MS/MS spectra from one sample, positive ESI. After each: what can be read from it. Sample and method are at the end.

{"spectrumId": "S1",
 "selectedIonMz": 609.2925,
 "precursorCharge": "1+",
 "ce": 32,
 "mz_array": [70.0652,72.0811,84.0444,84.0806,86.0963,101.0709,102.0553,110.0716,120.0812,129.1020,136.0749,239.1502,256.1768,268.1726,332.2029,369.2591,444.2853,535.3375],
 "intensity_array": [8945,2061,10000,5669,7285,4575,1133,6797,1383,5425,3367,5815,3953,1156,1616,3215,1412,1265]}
Low-mass fragments fit 129.1020 C6H13N2O+, 120.0812 C8H10N+, 110.0716 C5H8N3+, 102.0553 C4H8NO2+, 101.0709 C4H9N2O+, 86.0963 C5H12N+, 84.0806 C5H10N+, 84.0444 C4H6NO+, 72.0811 C4H10N+, 70.0652 C4H8N+. No formula scored well. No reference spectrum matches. The spectrum may be mixed. Retention 448 s.

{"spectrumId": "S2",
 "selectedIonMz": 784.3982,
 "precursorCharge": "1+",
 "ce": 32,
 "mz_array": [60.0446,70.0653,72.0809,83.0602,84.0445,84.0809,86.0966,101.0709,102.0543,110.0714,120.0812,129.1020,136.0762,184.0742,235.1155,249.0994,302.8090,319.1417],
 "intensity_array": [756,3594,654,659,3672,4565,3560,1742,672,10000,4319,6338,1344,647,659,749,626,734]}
Low-mass fragments fit 136.0762 C8H10NO+, 129.1020 C6H13N2O+, 120.0812 C8H10N+, 110.0714 C5H8N3+, 101.0709 C4H9N2O+, 86.0966 C5H12N+, 84.0809 C5H10N+, 84.0445 C4H6NO+, 83.0602 C4H7N2+, 72.0809 C4H10N+, 70.0653 C4H8N+, 60.0446 C2H6NO+. No formula scored well. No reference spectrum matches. Retention 448 s.

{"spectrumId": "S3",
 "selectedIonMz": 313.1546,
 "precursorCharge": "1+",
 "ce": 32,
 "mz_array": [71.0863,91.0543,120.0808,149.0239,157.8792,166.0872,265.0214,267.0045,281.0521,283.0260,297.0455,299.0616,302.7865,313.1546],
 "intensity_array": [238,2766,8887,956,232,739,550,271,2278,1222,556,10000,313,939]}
Low-mass fragments fit 120.0808 C8H10N+, 91.0543 C7H7+. No formula scored well. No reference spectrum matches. Retention 449 s.

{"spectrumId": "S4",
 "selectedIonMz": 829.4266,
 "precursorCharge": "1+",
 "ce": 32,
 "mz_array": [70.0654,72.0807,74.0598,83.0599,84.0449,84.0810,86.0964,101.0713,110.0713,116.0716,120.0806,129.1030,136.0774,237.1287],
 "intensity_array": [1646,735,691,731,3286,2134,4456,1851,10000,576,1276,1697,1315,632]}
Low-mass fragments fit 120.0806 C8H10N+, 110.0713 C5H8N3+, 101.0713 C4H9N2O+, 86.0964 C5H12N+, 84.0810 C5H10N+, 84.0449 C4H6NO+, 83.0599 C4H7N2+, 74.0598 C3H8NO+, 72.0807 C4H10N+, 70.0654 C4H8N+. No formula scored well. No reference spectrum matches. Retention 449 s.

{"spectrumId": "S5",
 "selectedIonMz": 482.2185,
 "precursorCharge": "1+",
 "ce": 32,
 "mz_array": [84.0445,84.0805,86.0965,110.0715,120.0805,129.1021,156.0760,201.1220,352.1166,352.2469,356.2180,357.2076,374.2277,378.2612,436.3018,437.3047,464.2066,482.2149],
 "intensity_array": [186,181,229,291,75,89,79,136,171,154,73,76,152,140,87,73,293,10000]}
Low-mass fragments fit 129.1021 C6H13N2O+, 120.0805 C8H10N+, 110.0715 C5H8N3+, 86.0965 C5H12N+, 84.0805 C5H10N+, 84.0445 C4H6NO+. No formula scored well. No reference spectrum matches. Retention 450 s.

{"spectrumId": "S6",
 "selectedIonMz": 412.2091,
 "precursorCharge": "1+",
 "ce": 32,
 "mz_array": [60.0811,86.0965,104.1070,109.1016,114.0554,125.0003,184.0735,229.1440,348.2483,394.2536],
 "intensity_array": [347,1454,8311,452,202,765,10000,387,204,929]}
A weak lead: LPC 9:1;O, C17H34NO8P, [M+H]+. (p = 0.75). Retention 452 s.
Fragment ions: 86.0965 C5H12N+; 104.1070 C5H14NO+; 109.1016 C8H13+; 125.0003 C2H6O4P+; 184.0735 C5H15NO4P+

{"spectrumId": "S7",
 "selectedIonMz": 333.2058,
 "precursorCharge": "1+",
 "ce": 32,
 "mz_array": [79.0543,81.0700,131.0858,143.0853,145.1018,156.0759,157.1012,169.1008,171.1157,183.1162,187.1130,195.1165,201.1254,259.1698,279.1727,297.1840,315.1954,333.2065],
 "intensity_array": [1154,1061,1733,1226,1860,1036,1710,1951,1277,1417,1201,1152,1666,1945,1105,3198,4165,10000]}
Mass differences fit H2O to 315.1954, 2 H2O to 297.1840. Low-mass fragments fit 169.1008 C13H13+, 157.1012 C12H13+, 145.1018 C11H13+, 143.0853 C11H11+, 131.0858 C10H11+, 81.0700 C6H9+, 79.0543 C6H7+. No formula scored well. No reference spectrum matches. The spectrum may be mixed. Retention 452 s.

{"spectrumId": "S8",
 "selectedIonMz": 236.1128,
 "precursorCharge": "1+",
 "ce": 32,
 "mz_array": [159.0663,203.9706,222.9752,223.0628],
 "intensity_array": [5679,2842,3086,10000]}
Ion formula C9H18NO6+; adduct and structure open. This ion alone may not settle the call. Much of the strong signal is not assigned to this ion. Retention 453 s.

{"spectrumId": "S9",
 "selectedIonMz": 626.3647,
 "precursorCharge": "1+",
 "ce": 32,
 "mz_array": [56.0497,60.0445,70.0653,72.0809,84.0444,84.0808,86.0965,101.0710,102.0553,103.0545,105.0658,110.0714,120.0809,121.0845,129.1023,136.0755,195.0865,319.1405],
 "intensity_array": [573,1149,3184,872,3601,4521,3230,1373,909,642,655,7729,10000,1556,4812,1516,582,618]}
Low-mass fragments fit 136.0755 C8H10NO+, 129.1023 C6H13N2O+, 120.0809 C8H10N+, 110.0714 C5H8N3+, 105.0658 C3H9N2O2+, 103.0545 C8H7+, 102.0553 C4H8NO2+, 101.0710 C4H9N2O+, 86.0965 C5H12N+, 84.0808 C5H10N+, 84.0444 C4H6NO+, 72.0809 C4H10N+, 70.0653 C4H8N+, 60.0445 C2H6NO+, 56.0497 C3H6N+. Formula candidates: C31H52N3O10+ (95% of fragment height). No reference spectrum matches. The spectrum may be mixed. Retention 453 s.

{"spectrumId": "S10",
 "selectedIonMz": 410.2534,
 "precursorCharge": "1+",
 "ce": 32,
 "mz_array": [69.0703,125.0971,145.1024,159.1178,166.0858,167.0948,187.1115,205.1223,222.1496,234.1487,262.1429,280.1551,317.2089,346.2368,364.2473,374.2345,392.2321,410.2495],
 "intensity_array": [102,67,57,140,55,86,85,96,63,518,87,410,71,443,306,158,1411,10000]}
Mass differences fit CH2O2 to 364.2473, CH2O2 + H2O to 346.2368. Low-mass fragments fit 69.0703 C5H9+. No formula scored well. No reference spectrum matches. Retention 453 s.

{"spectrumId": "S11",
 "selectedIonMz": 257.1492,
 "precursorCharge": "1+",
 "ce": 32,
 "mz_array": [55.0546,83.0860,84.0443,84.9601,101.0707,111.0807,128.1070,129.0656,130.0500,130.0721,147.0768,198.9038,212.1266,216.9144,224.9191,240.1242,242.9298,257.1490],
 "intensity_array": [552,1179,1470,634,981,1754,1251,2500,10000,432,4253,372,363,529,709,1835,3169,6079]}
Best ion formula, uncertain: C12H21N2O4+. (p = 0.61). Retention 454 s.
Fragment ions: 55.0546 C4H7+; 83.0860 C6H11+; 84.0443 C4H6NO+; 101.0707 C4H9N2O+; 111.0807 C7H11O+; 128.1070 C7H14NO+; 129.0656 C5H9N2O2+; 130.0500 C5H8NO3+; 147.0768 C5H11N2O3+; 240.1242 C12H18NO4+ loss of NH3; 257.1490 C12H21N2O4+ precursor

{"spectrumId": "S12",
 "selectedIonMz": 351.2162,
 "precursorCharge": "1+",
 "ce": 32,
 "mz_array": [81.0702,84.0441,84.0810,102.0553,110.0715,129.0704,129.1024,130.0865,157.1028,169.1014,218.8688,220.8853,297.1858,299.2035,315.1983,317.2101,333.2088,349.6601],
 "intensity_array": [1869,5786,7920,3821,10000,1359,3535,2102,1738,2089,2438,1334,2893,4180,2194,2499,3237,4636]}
Mass differences fit 3 H2O to 297.1858. Low-mass fragments fit 169.1014 C13H13+, 130.0865 C6H12NO2+, 129.1024 C6H13N2O+, 129.0704 C10H9+, 110.0715 C5H8N3+, 102.0553 C4H8NO2+, 84.0810 C5H10N+, 84.0441 C4H6NO+, 81.0702 C6H9+. No formula scored well. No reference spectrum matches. Retention 454 s.

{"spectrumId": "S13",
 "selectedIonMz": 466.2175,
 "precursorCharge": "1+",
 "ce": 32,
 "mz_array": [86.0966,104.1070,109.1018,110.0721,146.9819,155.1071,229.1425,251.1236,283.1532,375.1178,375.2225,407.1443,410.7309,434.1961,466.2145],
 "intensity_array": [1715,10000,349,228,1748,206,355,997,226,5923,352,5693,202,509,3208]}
Mass differences fit C3H9N to 407.1443. Low-mass fragments fit 104.1070 C5H14NO+, 86.0966 C5H12N+. No formula scored well. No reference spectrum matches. Retention 454 s.

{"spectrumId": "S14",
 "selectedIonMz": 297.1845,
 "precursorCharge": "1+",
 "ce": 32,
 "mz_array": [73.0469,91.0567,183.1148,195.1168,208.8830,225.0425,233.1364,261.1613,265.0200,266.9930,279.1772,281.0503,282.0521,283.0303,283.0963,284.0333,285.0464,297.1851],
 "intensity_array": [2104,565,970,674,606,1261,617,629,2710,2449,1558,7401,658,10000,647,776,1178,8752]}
Probably not a sample metabolite as such: magnesium adduct ion, MgC14H29N2OS+. (p = 0.95) The spectrum may be mixed. Retention 454 s.

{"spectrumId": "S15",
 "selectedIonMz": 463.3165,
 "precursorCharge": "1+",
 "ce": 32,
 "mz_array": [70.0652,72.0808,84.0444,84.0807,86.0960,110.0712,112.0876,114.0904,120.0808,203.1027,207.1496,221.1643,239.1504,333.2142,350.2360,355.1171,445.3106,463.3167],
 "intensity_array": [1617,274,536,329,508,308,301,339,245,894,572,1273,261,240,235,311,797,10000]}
Best ion formula, uncertain: C26H43N2O5+. (p = 0.65). Retention 455 s.
Fragment ions: 70.0652 C4H8N+; 72.0808 C4H10N+; 84.0444 C4H6NO+; 84.0807 C5H10N+; 86.0960 C5H12N+; 120.0808 C8H10N+; 203.1027 C8H15N2O4+; 207.1496 C12H19N2O+; 221.1643 C13H21N2O+; 350.2360 C23H30N2O+•; 463.3167 C26H43N2O5+ precursor

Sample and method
Instrument: Thermo Q Exactive HF-X Orbitrap
Sample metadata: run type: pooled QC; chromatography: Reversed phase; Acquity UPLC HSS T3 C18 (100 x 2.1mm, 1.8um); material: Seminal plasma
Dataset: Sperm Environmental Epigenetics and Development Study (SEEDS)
